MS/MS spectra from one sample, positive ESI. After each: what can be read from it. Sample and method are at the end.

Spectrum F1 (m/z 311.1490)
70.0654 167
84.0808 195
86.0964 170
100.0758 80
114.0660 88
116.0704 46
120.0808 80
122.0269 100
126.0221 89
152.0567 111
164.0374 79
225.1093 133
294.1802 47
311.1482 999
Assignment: Small ions: 86.0964 C5H12N+, 84.0808 C5H10N+, 70.0654 C4H8N+. Formula: undetermined. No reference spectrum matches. Retention time: 2.3 min.

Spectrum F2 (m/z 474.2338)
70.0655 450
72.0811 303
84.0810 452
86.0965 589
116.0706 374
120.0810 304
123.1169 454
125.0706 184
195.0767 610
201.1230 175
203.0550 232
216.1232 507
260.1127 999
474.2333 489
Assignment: Small ions: 123.1169 C9H15+, 86.0965 C5H12N+, 84.0810 C5H10N+. Formula: undetermined. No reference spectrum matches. Retention time: 2.3 min.

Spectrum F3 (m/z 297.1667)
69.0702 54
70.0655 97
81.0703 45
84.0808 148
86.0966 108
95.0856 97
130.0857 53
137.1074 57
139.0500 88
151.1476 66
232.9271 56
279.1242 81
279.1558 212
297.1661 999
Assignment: Mass differences fit H2O to 279.1558. Small ions: 86.0966 C5H12N+, 84.0808 C5H10N+, 70.0655 C4H8N+. Candidate ion formulas, none certain: C12H21N6O3+ (89% of fragment height). If right, neutral C12H20N6O3, [M+H]+. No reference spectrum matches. Retention time: 2.3 min.

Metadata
Species: Mus musculus
Mass spectrometer: Q Exactive
Preparation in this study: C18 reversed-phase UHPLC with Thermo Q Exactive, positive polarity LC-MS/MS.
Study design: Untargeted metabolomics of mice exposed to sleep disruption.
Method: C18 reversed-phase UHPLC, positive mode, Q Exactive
Treatment: sleep disruption (group not specified)
Strain: C57BL/6N
Title: ONR MouseStudy
MassIVE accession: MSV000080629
